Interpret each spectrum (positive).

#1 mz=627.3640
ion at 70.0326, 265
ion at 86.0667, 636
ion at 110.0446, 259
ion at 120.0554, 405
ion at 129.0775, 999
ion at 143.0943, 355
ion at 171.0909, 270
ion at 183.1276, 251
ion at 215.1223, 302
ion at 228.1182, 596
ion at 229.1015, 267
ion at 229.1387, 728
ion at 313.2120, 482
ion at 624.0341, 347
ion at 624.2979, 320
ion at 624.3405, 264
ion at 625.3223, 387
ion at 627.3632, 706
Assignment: Small ions: 171.0909 C11H11N2+, 120.0554 C6H6N3+. Formula: undetermined. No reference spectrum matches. Retention time: 2.9 min.

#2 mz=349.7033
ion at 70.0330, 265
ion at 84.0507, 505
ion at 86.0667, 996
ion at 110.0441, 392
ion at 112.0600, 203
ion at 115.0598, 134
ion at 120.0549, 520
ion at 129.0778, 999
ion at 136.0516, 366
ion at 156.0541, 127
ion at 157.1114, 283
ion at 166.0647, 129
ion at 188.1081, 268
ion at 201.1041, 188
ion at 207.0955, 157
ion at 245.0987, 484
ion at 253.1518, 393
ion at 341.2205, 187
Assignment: Small ions: 120.0549 C6H6N3+. Formula: undetermined. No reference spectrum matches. Retention time: 2.5 min.

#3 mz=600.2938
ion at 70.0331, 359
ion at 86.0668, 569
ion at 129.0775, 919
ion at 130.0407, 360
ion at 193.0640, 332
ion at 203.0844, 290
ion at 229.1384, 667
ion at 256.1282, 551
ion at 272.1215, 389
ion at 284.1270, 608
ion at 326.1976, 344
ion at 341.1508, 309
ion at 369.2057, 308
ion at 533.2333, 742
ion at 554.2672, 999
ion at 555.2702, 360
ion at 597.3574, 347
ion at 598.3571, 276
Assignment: Formula: undetermined. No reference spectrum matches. Retention time: 2.9 min.

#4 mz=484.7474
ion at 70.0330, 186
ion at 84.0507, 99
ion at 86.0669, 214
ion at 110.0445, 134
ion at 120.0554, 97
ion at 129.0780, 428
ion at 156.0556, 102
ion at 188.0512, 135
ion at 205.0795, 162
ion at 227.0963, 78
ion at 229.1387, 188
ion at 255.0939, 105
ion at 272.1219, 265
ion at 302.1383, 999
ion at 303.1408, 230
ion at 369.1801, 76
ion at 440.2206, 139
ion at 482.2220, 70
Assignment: Small ions: 156.0556 C9H6N3+, 120.0554 C6H6N3+. Formula: undetermined. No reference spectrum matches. Retention time: 3.0 min.

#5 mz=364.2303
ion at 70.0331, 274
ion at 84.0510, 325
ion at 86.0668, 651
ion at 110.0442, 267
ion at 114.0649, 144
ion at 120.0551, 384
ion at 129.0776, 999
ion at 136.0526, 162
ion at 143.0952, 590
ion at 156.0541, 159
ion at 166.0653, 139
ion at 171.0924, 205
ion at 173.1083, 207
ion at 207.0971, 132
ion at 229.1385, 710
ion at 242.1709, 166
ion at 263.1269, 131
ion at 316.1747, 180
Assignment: Small ions: 120.0551 C6H6N3+. Formula: undetermined. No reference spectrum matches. Retention time: 2.9 min.

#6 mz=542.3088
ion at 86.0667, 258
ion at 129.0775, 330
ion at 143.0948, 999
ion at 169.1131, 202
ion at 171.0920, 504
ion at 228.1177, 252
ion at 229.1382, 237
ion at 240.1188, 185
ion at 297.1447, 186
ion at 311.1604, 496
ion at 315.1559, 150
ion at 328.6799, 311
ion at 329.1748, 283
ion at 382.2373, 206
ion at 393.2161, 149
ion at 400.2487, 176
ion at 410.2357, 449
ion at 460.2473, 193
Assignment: Small ions: 171.0920 C11H11N2+. Formula: undetermined. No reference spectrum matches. Retention time: 2.8 min.

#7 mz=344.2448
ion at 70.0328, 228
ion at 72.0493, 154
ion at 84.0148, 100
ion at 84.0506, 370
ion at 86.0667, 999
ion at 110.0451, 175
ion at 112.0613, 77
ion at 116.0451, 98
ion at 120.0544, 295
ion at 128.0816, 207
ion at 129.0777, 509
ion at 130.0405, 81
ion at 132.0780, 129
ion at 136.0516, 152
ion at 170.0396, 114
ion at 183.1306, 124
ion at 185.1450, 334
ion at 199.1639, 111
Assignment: Small ions: 128.0816 C5H10N3O+. Formula: undetermined. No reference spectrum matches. Retention time: 2.9 min.

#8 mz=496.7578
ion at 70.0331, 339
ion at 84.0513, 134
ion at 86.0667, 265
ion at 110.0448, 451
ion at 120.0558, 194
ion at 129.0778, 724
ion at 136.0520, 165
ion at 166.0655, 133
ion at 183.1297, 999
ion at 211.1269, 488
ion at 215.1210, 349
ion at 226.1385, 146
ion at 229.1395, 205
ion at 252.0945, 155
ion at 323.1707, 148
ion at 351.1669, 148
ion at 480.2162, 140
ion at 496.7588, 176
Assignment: Formula: undetermined. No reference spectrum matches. Retention time: 2.6 min.

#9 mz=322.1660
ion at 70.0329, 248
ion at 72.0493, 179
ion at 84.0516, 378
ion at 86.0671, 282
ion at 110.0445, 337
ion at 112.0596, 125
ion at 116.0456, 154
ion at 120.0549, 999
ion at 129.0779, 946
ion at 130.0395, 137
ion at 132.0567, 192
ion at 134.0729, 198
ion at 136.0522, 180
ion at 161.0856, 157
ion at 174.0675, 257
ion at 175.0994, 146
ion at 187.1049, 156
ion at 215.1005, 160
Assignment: Small ions: 130.0395 C7H4N3+, 120.0549 C6H6N3+. Formula: undetermined. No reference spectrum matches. Retention time: 2.6 min.

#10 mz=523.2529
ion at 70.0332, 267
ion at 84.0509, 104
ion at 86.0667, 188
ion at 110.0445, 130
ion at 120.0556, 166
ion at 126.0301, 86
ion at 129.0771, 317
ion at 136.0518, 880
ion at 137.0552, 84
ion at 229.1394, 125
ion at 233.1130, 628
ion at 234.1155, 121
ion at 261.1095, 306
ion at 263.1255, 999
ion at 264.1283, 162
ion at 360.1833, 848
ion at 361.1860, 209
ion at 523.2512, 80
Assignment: Small ions: 120.0556 C6H6N3+. Formula: undetermined. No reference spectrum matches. Retention time: 3.0 min.

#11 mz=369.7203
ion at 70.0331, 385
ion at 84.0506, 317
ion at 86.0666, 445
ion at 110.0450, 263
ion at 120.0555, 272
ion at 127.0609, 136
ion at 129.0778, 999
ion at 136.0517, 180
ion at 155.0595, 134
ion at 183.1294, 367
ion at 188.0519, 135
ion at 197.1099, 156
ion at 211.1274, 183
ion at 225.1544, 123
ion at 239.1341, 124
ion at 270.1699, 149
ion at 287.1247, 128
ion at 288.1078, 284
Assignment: Small ions: 120.0555 C6H6N3+. Formula: undetermined. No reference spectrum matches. Retention time: 2.6 min.

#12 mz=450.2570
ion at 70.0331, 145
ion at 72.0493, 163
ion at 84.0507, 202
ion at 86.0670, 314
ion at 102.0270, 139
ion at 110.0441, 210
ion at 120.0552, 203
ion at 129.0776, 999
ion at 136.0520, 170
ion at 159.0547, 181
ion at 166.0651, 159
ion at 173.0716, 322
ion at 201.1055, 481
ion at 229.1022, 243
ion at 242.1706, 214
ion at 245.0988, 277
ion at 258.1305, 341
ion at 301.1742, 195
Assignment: Small ions: 120.0552 C6H6N3+. Formula: undetermined. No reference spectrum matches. Retention time: 2.5 min.

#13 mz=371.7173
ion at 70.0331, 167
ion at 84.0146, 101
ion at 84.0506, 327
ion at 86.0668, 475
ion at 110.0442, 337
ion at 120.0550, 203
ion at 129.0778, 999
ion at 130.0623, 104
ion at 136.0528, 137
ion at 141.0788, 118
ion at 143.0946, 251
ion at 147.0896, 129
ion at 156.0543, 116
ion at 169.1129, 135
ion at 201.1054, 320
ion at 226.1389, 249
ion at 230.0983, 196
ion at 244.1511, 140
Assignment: Small ions: 120.0550 C6H6N3+. Formula: undetermined. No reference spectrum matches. Retention time: 2.5 min.

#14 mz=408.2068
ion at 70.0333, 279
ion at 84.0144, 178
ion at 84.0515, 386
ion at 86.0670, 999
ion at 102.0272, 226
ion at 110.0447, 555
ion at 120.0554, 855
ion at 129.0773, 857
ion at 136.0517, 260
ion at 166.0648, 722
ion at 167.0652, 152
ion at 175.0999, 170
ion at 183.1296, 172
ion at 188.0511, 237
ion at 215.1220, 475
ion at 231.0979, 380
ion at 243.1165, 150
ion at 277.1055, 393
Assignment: Small ions: 120.0554 C6H6N3+. Formula: undetermined. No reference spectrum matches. Retention time: 2.9 min.

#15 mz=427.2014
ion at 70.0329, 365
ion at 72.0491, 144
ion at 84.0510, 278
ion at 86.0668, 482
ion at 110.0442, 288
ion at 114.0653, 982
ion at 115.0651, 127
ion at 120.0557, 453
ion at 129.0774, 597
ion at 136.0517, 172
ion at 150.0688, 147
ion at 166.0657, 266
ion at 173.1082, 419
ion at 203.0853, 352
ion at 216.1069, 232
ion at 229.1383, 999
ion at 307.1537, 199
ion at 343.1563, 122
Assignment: Small ions: 114.0653 C4H8N3O+. Formula: undetermined. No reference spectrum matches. Retention time: 2.9 min.

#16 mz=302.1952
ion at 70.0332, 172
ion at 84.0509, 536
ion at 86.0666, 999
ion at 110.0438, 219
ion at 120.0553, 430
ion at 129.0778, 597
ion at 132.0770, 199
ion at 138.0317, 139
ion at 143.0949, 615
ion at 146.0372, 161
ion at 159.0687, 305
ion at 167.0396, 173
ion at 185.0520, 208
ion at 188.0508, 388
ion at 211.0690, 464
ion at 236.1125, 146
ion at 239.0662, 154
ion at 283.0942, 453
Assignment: Small ions: 120.0553 C6H6N3+. Formula: undetermined. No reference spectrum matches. Retention time: 2.7 min.

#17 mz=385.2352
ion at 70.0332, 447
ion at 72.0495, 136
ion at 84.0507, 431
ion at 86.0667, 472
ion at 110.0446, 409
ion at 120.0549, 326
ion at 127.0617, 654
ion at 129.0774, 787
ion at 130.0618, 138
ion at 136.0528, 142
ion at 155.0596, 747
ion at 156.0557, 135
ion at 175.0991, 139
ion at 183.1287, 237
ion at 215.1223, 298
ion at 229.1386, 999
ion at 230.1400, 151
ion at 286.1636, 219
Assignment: Small ions: 120.0549 C6H6N3+. Formula: undetermined. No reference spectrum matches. Retention time: 2.5 min.

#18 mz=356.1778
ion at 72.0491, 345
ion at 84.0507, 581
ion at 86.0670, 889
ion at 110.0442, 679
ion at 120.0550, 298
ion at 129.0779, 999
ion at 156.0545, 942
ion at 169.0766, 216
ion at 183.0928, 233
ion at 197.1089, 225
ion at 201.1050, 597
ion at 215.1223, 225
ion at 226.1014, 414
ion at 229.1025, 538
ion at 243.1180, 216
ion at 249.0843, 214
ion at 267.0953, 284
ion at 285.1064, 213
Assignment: Small ions: 120.0550 C6H6N3+. Formula: undetermined. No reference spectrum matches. Retention time: 2.4 min.

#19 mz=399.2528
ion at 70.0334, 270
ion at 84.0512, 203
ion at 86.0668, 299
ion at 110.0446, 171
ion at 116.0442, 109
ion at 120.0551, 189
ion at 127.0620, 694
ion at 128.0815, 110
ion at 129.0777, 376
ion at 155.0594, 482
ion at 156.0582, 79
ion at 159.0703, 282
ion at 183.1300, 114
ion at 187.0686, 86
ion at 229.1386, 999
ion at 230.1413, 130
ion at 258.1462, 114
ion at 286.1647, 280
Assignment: Small ions: 128.0815 C5H10N3O+, 120.0551 C6H6N3+. Formula: undetermined. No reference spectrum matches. Retention time: 2.8 min.

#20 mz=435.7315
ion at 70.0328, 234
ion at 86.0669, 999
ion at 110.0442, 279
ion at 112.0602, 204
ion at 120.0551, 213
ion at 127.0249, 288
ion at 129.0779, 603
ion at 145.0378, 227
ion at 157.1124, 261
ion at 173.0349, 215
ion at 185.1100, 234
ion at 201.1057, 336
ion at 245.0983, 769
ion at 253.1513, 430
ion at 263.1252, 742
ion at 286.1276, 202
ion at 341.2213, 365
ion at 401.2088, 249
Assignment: Small ions: 120.0551 C6H6N3+. Formula: undetermined. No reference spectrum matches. Retention time: 2.6 min.

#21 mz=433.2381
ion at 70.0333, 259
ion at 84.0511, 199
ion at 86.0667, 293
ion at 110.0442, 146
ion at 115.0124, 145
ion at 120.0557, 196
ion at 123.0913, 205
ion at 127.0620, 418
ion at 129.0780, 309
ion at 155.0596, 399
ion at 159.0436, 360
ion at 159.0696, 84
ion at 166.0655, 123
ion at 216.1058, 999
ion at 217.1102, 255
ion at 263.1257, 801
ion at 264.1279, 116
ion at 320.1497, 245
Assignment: Small ions: 123.0913 C7H11N2+. Formula: undetermined. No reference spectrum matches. Retention time: 3.0 min.

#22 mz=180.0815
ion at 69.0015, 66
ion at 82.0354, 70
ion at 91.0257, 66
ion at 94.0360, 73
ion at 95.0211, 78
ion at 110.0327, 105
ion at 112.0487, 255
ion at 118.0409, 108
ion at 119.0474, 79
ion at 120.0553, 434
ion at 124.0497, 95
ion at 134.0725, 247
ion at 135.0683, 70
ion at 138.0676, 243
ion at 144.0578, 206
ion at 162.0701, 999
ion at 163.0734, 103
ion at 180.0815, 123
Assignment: Neutral losses: H2O to 162.0701. Formula: undetermined. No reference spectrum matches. Retention time: 2.6 min.

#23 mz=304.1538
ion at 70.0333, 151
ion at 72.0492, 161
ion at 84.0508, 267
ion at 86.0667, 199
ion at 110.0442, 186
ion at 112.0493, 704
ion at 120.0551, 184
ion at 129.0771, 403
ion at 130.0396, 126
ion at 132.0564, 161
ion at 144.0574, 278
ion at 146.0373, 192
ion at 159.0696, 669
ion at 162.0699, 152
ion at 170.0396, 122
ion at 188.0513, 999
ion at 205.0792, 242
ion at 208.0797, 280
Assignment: Small ions: 130.0396 C7H4N3+, 120.0551 C6H6N3+. Formula: undetermined. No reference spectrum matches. Retention time: 2.4 min.

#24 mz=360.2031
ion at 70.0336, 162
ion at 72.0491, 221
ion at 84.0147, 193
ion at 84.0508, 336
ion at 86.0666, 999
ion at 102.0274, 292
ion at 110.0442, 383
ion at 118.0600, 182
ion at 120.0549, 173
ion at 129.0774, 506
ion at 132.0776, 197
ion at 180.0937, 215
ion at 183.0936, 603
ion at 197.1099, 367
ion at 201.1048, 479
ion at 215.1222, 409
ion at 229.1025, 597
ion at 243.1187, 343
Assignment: Small ions: 120.0549 C6H6N3+. Formula: undetermined. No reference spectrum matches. Retention time: 2.5 min.

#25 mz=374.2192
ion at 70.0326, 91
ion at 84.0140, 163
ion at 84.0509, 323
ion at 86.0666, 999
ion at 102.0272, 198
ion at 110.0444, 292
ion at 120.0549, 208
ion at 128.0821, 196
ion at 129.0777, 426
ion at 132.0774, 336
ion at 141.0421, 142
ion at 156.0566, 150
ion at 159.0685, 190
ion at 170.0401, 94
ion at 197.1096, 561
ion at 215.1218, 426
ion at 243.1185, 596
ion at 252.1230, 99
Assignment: Small ions: 120.0549 C6H6N3+. Formula: undetermined. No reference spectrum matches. Retention time: 2.8 min.

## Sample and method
Mass spectrometer: impact HD
Medium: ISP2 agar
Extract: 50% methanol in water
Method: C18 reversed phase, positive ESI, Q-TOF (impact HD)
Run type: medium control
Dataset: Amycolatopsis sp AA4 - small dataset
Accession: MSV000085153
